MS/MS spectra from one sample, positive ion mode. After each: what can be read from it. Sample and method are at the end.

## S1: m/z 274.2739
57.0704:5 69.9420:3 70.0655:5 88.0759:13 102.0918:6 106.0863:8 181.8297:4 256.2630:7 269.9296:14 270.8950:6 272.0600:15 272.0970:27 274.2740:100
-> Ion formula C16H36NO2+; adduct and structure open. tR 10.1 min.

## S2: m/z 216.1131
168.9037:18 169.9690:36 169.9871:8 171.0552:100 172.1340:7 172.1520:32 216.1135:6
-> Likely formula C12H13N3O ([M+H]+, ion C12H14N3O+). Confidence 0.76. tR 10.1 min.
Assigned peaks: 216.1135 = C12H14N3O+ precursor; 171.0552 = C10H7N2O+ (loss of C2H7N)

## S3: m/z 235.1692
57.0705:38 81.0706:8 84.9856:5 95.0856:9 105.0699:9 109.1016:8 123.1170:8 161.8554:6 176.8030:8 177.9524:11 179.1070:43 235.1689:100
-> Tentatively 3,5-Ditert-butyl-4-hydroxybenzaldehyde, CC(C)(C)c1cc(C=O)cc(C(C)(C)C)c1O (C15H22O2, [M+H]+). Confidence 0.54. tR 10.1 min.
Chance of each structure for C15H22O2 [M+H]+: 0.54 3,5-Ditert-butyl-4-hydroxybenzaldehyde, CC(C)(C)c1cc(C=O)cc(C(C)(C)C)c1O; 0.06 3,5-Di-tert-butylsalicylaldehyde, CC(C)(C)c1cc(C=O)c(O)c(C(C)(C)C)c1; 0.40 not listed
Assigned peaks: 235.1689 = C15H23O2+ precursor; 179.1070 = C11H15O2+ (loss of C4H8); 123.1170 = C9H15+; 109.1016 = C8H13+; 105.0699 = C8H9+; 95.0856 = C7H11+; 81.0706 = C6H9+; 57.0705 = C4H9+

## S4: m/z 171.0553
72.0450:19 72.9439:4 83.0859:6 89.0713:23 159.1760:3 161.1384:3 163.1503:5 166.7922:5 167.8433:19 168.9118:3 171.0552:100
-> Best ion formula, uncertain: C10H7N2O+. Possibly formed in the source. tR 10.1 min.

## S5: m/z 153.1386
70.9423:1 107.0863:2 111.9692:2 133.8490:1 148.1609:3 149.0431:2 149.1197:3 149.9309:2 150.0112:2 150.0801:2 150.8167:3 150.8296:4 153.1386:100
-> Best ion formula, uncertain: C9H17N2+. tR 10.1 min.

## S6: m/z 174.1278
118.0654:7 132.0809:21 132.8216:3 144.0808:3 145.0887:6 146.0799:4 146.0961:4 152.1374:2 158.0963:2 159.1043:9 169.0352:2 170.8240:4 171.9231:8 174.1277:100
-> [M+H]+ of C12H15N, probably 2,2,4-Trimethyl-1,2-dihydroquinoline, CC1=CC(C)(C)Nc2ccccc21. Class: Quinolines and derivatives. Confidence 0.85. tR 10.2 min.
Chance of each structure for C12H15N [M+H]+: 0.85 2,2,4-Trimethyl-1,2-dihydroquinoline, CC1=CC(C)(C)Nc2ccccc21; 0.15 not listed
Assigned peaks: 174.1277 = C12H16N+ precursor; 159.1043 = C11H13N+•; 158.0963 = C11H12N+ (loss of CH4); 146.0961 = C10H12N+ (loss of C2H4); 145.0887 = C10H11N+•; 144.0808 = C10H10N+ (loss of C2H6); 132.0809 = C9H10N+ (loss of C3H6); 118.0654 = C8H8N+ (loss of C4H8)

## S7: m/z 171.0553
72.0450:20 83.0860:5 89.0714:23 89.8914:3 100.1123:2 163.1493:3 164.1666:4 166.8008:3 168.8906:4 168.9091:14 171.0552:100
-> No annotation. tR 10.2 min.

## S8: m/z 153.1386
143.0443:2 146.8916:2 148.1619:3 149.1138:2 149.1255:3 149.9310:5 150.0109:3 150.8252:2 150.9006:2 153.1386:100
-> Best ion formula, uncertain: C9H17N2+. This scan alone may not settle the call. tR 10.2 min.

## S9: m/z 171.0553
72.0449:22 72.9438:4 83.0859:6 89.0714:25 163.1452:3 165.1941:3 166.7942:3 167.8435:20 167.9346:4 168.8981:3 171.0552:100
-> Unknown. tR 10.3 min.

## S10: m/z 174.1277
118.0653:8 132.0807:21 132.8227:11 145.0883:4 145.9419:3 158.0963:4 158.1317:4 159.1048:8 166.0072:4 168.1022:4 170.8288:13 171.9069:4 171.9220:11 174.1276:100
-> Likely formula C12H15N ([M+H]+, ion C12H16N+). tR 10.3 min.

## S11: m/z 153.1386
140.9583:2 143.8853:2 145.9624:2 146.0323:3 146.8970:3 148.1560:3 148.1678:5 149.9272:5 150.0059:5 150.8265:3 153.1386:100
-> Best ion formula, uncertain: C9H17N2+. tR 10.3 min.

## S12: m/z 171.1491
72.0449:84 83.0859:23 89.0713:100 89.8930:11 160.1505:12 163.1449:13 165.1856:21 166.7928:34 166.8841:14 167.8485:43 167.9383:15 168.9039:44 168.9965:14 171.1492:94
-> Likely formula C9H18N2O ([M+H]+, ion C9H19N2O+). tR 10.4 min.

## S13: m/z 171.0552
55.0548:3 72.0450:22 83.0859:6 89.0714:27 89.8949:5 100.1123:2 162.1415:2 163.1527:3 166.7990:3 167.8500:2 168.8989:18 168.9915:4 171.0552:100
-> No confident match or formula. tR 10.4 min.

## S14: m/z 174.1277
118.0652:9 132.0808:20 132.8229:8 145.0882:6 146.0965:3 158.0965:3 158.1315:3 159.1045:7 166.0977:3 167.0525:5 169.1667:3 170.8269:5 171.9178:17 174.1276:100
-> Likely formula C12H15N ([M+H]+, ion C12H16N+). tR 10.4 min.

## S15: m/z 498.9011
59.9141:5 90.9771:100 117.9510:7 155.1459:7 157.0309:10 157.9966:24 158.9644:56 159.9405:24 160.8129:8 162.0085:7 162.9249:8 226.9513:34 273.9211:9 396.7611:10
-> Probably not a sample metabolite as such: salt cluster ion, C7H3O10F6Na6+. Confidence 0.96. tR 10.4 min.

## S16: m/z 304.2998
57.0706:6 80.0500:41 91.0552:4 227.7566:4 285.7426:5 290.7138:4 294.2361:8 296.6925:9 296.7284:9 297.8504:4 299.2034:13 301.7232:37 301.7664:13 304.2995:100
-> Tentatively Cetylpyridinium, CCCCCCCCCCCCCCCC[n+]1ccccc1 or a related isomer (C21H38N, [M]+). tR 10.4 min.

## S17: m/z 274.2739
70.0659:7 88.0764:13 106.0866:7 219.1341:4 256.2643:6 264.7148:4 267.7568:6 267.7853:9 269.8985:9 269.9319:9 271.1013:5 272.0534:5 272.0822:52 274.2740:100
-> Best ion formula, uncertain: C16H36NO2+. tR 10.4 min.

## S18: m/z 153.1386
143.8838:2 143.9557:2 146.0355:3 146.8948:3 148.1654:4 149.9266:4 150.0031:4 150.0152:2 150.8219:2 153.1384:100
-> Best ion formula, uncertain: C9H17N2+. tR 10.4 min.

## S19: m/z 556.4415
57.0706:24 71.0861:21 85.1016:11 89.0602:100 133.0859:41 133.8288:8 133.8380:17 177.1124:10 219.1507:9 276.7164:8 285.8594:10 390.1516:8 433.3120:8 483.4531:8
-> Likely formula C28H58O9 ([M+NH4]+, ion C28H62NO9+). Confidence 0.90. tR 10.5 min.
Chance of each structure for C28H58O9 [M+NH4]+: 0.49 Octaethylene glycol monododecyl ether, CCCCCCCCCCCCOCCOCCOCCOCCOCCOCCOCCOCCO; 0.51 not listed
Assigned peaks: 177.1124 = C8H17O4+; 133.0859 = C6H13O3+; 89.0602 = C4H9O2+; 85.1016 = C6H13+; 71.0861 = C5H11+; 57.0706 = C4H9+

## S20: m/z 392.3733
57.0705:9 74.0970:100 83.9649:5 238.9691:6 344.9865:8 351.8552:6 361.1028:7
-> Best ion formula, uncertain: C22H50NO4+. Confidence 0.52. tR 10.5 min.
Assigned peaks: 57.0705 = C4H9+

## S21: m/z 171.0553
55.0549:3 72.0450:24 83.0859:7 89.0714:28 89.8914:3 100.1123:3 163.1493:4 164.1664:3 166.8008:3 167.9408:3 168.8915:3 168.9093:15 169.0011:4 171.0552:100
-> Unassigned. tR 10.5 min.

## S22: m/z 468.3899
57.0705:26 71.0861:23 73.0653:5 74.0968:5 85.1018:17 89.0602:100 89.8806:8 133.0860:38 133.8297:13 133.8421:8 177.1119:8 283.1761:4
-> Tentatively Hexaethylene glycol monododecyl ether, CCCCCCCCCCCCOCCOCCOCCOCCOCCOCCO or a related isomer (C24H50O7, [M+NH4]+). Confidence 0.54. tR 10.5 min.
Chance of each structure for C24H50O7 [M+NH4]+: 0.54 Hexaethylene glycol monododecyl ether, CCCCCCCCCCCCOCCOCCOCCOCCOCCOCCO; 0.46 not listed
Assigned peaks: 283.1761 = C12H27O7+; 85.1018 = C6H13+; 73.0653 = C4H9O+; 71.0861 = C5H11+; 57.0705 = C4H9+

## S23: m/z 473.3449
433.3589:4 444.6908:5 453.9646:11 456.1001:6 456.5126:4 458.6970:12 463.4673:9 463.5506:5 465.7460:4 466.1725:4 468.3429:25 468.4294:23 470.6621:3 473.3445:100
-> Best ion formula, uncertain: C24H50NaO7+. This scan alone may not settle the call. tR 10.5 min.

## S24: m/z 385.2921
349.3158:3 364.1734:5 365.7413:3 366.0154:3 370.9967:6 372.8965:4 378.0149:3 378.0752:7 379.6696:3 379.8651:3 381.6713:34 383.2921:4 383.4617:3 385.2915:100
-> Ion formula C20H42NaO5+; adduct and structure open. Another ion of the same compound would help confirm this. tR 10.5 min.

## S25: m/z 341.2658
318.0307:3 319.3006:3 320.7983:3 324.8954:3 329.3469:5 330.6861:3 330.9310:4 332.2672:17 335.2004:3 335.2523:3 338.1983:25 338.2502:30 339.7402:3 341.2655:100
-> Best ion formula, uncertain: C18H38NaO4+. Another ion of the same compound would help confirm this. tR 10.5 min.

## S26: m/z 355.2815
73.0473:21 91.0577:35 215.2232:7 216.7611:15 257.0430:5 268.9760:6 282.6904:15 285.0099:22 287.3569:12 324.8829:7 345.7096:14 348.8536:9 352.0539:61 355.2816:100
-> Reads as siloxane background ion. This scan alone may not settle the call. Confidence 0.93. tR 10.6 min.

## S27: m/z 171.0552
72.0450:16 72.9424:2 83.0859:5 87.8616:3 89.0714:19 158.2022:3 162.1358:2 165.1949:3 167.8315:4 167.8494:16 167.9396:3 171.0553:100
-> No confident match or formula. tR 10.6 min.

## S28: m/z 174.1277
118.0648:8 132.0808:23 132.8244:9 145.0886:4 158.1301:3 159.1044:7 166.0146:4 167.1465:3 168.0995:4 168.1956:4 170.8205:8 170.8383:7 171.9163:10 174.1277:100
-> Likely formula C12H15N ([M+H]+, ion C12H16N+). tR 10.6 min.

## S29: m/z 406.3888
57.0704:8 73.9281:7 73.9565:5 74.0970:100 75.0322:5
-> No annotation. tR 10.6 min.

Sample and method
Mass spectrometer: Q Exactive HF
Run type: blank
Dataset: LC-MS/MS DDA Method Optimization Natural Products
Accession: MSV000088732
